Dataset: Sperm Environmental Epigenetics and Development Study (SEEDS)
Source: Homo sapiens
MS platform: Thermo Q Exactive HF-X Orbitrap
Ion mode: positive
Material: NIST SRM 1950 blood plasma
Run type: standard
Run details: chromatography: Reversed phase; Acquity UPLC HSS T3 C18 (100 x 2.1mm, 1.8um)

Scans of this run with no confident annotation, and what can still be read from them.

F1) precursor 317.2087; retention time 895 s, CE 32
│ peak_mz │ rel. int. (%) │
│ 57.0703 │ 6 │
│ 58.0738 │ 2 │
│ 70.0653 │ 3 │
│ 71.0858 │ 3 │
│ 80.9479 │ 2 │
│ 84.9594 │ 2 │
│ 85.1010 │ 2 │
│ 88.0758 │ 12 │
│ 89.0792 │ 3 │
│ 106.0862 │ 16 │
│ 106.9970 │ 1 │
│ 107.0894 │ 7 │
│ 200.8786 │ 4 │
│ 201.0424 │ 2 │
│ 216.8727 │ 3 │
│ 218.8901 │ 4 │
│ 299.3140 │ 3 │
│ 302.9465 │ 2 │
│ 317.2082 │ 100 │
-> Fragments with one fitting formula: 106.0862 C4H12NO2+, 88.0758 C4H10NO+, 85.1010 C6H13+, 71.0858 C5H11+, 70.0653 C4H8N+, 57.0703 C4H9+. Commonly read as 70.0653 (proline immonium), though other structures fit.

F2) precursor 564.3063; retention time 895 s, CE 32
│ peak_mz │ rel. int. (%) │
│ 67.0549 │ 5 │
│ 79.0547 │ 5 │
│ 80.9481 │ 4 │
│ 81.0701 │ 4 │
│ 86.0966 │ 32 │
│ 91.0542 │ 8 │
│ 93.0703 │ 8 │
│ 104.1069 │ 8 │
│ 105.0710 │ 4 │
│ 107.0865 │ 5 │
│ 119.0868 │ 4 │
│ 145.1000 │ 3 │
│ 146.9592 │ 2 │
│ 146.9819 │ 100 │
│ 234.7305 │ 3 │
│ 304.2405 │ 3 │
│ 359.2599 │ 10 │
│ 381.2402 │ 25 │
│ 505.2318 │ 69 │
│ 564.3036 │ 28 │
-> Likely the lipid LPC 20:5 (C28H48NO7P, [M+Na]+). (p = 0.81).
Peaks:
m/z 67.0549 C5H7+
m/z 79.0547 C6H7+
m/z 81.0701 C6H9+
m/z 86.0966 C5H12N+
m/z 91.0542 C7H7+
m/z 93.0703 C7H9+
m/z 104.1069 C5H14NO+
m/z 105.0710 C8H9+
m/z 107.0865 C8H11+
m/z 146.9819 C2H5NaO4P+
m/z 505.2318 C25H39NaO7P+ (C3H9N lost)
m/z 564.3036 C28H48NNaO7P+ precursor

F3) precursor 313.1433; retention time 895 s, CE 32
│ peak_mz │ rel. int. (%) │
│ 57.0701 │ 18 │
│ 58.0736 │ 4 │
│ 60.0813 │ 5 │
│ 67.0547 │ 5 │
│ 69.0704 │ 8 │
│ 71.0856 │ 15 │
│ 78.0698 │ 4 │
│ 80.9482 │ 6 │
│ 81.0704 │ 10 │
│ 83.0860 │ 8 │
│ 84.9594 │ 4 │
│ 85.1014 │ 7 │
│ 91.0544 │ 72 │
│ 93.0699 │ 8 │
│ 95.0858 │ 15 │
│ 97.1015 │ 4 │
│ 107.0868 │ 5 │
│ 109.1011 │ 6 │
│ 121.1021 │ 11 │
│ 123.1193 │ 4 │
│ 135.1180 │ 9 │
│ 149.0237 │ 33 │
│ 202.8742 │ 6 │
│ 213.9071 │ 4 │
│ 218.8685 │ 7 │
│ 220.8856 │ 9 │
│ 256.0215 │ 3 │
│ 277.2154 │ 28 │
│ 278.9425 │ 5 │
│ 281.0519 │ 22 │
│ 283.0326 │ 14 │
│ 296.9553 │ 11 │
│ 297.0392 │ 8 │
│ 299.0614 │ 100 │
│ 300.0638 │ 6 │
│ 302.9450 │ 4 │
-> Fragments with one fitting formula: 109.1011 C8H13+, 95.0858 C7H11+, 93.0699 C7H9+, 91.0544 C7H7+, 85.1014 C6H13+, 83.0860 C6H11+, 81.0704 C6H9+, 71.0856 C5H11+, 69.0704 C5H9+, 67.0547 C5H7+, 57.0701 C4H9+. Commonly read as 91.0544 (benzyl or tropylium), though other structures fit. The spectrum may be mixed.

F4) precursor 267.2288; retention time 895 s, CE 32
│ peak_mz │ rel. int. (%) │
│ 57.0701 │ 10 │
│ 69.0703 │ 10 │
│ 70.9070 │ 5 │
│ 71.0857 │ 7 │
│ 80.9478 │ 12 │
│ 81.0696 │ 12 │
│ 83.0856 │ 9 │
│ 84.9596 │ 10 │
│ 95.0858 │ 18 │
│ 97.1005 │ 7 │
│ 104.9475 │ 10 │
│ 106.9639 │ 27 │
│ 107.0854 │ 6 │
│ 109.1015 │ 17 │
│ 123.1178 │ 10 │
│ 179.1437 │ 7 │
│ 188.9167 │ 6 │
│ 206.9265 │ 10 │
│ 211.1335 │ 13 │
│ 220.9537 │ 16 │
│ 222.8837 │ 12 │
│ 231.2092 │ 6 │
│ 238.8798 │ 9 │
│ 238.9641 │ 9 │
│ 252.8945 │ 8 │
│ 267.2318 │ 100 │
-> Fragments with one fitting formula: 71.0857 C5H11+, 57.0701 C4H9+. The spectrum may be mixed.

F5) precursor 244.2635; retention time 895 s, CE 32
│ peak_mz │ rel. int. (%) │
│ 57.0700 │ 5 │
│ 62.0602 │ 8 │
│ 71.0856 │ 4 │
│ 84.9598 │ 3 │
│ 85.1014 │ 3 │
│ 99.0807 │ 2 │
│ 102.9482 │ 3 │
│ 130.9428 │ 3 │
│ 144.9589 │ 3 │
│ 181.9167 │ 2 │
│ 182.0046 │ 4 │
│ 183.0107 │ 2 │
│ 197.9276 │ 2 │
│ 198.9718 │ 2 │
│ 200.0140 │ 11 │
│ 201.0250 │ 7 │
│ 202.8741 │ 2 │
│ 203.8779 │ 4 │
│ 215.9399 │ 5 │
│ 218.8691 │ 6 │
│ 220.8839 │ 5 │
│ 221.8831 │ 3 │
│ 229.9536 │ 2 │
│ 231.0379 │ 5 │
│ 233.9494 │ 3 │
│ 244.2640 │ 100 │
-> C15H34NO+; most likely C15H33NO as [M+H]+. No structure assigned. The spectrum may be mixed.

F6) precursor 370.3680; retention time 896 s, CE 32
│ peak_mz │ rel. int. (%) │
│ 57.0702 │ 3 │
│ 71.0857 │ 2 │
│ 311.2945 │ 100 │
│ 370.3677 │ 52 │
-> [M]+ of C23H48NO2; probably Choline stearate, CCCCCCCCCCCCCCCCCC(=O)OCC[N+](C)(C)C or a near isomer. Likely class: Organonitrogen compounds. (p = 0.79).
Chance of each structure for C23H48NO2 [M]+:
Choline stearate, CCCCCCCCCCCCCCCCCC(=O)OCC[N+](C)(C)C (0.79)
none of these (0.21)
Peaks:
m/z 311.2945 C20H39O2+ (C3H9N lost)
m/z 370.3677 C23H48NO2+ precursor

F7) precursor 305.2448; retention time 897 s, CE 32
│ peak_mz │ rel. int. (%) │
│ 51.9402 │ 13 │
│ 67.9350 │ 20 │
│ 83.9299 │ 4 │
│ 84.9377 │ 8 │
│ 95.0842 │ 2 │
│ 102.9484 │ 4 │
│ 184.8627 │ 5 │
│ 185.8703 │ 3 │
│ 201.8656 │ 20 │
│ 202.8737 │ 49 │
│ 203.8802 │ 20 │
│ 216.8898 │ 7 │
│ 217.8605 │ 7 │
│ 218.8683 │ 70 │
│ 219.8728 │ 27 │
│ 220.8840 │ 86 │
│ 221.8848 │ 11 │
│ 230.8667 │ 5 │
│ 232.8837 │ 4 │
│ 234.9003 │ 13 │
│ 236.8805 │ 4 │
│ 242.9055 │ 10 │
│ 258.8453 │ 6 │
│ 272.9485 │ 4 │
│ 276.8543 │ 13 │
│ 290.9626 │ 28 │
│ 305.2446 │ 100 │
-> Ion formula C18H34NaO2+; adduct and structure open. Another ion of the same compound would help confirm this. Much of the strong signal is not assigned to this ion. The spectrum may be mixed.

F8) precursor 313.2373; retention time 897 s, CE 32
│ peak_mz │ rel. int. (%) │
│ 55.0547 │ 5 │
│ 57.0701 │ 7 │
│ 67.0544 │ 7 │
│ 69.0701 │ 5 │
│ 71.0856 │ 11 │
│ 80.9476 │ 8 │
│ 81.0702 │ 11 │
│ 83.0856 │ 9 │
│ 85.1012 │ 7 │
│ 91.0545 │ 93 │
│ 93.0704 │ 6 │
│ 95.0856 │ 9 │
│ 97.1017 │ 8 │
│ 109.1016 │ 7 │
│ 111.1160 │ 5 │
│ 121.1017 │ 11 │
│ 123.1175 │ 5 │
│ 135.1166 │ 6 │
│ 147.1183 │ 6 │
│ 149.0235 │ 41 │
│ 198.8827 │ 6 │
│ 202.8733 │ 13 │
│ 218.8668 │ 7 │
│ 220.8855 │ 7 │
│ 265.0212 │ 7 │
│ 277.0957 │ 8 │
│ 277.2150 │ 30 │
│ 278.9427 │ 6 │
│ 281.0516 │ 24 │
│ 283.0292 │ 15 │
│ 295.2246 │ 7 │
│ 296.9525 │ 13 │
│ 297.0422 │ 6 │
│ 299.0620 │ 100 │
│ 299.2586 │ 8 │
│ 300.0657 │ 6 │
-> Fragments with one fitting formula: 135.1166 C10H15+, 123.1175 C9H15+, 121.1017 C9H13+, 109.1016 C8H13+, 97.1017 C7H13+, 95.0856 C7H11+, 93.0704 C7H9+, 91.0545 C7H7+, 85.1012 C6H13+, 83.0856 C6H11+, 81.0702 C6H9+, 71.0856 C5H11+, 67.0544 C5H7+, 57.0701 C4H9+, 55.0547 C4H7+. Commonly read as 91.0545 (benzyl or tropylium), though other structures fit. The spectrum may be mixed.

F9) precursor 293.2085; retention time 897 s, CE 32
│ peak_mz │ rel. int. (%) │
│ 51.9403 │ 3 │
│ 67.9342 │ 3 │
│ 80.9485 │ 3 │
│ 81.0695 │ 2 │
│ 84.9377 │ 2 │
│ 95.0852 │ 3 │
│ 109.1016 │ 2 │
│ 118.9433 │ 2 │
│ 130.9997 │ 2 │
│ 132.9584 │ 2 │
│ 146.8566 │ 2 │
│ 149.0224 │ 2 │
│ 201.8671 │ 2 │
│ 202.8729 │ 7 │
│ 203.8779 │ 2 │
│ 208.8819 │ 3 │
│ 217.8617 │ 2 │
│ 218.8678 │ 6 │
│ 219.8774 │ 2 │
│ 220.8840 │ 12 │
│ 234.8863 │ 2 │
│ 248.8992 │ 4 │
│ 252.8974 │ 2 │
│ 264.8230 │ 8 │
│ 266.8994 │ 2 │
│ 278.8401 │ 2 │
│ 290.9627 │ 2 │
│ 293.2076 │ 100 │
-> Likely inorganic or metal-containing ion. (p = 0.80)

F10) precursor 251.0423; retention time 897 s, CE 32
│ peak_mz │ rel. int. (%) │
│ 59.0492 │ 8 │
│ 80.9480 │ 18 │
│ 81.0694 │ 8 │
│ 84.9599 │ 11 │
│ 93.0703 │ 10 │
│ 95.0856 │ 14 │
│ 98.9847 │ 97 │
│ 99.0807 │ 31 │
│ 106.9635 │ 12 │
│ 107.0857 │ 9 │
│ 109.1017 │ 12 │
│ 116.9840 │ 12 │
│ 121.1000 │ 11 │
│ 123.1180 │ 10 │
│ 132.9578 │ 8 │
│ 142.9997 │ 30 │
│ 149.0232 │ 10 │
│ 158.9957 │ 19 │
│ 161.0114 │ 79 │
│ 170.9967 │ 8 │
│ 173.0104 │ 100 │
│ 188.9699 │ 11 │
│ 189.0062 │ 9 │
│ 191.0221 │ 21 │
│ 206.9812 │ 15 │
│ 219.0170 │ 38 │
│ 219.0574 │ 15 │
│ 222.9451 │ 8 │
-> Likely metal adduct ion. (p = 0.53) The spectrum may be mixed.

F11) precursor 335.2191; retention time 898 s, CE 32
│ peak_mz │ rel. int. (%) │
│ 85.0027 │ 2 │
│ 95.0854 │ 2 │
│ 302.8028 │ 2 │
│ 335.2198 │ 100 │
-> Ion formula C18H32NaO4+; adduct and structure open. Another ion of the same compound would help confirm this.

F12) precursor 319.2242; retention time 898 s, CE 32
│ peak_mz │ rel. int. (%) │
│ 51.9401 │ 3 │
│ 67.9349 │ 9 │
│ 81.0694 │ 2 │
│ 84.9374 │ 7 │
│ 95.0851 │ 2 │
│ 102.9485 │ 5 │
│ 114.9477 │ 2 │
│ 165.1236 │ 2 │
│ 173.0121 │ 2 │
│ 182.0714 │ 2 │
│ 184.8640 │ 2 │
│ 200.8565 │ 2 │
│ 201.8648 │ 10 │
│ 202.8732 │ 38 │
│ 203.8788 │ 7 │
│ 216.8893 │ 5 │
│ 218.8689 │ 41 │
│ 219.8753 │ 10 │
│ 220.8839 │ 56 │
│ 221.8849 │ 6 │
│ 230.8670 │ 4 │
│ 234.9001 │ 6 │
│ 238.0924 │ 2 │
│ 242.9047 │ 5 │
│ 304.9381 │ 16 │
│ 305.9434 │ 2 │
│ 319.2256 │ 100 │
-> Tentative composition C18H32NaO3+. Another ion of the same compound would help confirm this. Much of the strong signal is not assigned to this ion.

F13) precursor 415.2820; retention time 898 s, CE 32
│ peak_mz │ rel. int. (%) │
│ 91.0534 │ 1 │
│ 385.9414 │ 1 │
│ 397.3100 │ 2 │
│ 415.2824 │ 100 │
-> Ion formula C24H40NaO4+; adduct and structure open. Another ion of the same compound would help confirm this.

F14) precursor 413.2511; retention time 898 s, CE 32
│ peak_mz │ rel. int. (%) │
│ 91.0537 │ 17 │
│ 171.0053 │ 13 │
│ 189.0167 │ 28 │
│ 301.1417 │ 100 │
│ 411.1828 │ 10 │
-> Fragments with one fitting formula: 91.0537 C7H7+. Commonly read as 91.0537 (benzyl or tropylium), though other structures fit. The spectrum may be mixed.

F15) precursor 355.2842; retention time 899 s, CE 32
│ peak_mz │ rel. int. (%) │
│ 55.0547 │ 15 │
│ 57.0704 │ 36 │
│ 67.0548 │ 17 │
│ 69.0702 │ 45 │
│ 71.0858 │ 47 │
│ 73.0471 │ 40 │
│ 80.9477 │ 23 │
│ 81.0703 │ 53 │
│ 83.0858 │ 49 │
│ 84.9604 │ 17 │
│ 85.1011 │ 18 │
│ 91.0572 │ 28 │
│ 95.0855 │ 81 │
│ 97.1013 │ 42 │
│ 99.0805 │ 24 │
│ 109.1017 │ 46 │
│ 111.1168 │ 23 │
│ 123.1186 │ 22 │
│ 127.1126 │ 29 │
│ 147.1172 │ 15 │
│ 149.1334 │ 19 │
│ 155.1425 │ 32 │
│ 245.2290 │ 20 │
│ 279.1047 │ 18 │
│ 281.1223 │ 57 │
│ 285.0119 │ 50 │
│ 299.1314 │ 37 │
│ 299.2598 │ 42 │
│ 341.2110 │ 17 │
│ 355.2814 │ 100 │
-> Fragments with one fitting formula: 147.1172 C11H15+, 111.1168 C8H15+, 109.1017 C8H13+, 99.0805 C6H11O+, 97.1013 C7H13+, 95.0855 C7H11+, 85.1011 C6H13+, 83.0858 C6H11+, 81.0703 C6H9+, 71.0858 C5H11+, 69.0702 C5H9+, 67.0548 C5H7+, 57.0704 C4H9+, 55.0547 C4H7+.

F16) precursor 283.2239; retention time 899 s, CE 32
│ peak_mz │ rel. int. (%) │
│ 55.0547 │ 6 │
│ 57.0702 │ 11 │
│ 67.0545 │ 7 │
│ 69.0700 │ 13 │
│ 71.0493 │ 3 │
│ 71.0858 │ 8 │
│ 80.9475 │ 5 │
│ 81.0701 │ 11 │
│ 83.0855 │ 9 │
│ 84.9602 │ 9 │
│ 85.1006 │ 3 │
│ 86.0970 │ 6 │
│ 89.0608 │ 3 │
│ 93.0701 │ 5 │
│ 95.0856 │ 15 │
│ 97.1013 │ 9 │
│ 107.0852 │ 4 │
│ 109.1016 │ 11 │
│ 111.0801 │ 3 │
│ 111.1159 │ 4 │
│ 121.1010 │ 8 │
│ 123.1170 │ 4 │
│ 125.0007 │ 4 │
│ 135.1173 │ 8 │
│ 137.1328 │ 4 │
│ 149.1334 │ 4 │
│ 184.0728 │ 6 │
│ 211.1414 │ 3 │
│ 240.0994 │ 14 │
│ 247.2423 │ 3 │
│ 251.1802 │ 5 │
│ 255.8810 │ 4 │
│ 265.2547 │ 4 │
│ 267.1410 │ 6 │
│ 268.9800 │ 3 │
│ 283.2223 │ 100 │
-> Fragments with one fitting formula: 83.0855 C6H11+, 81.0701 C6H9+, 71.0858 C5H11+, 71.0493 C4H7O+, 69.0700 C5H9+, 67.0545 C5H7+, 57.0702 C4H9+, 55.0547 C4H7+. The spectrum may be mixed.
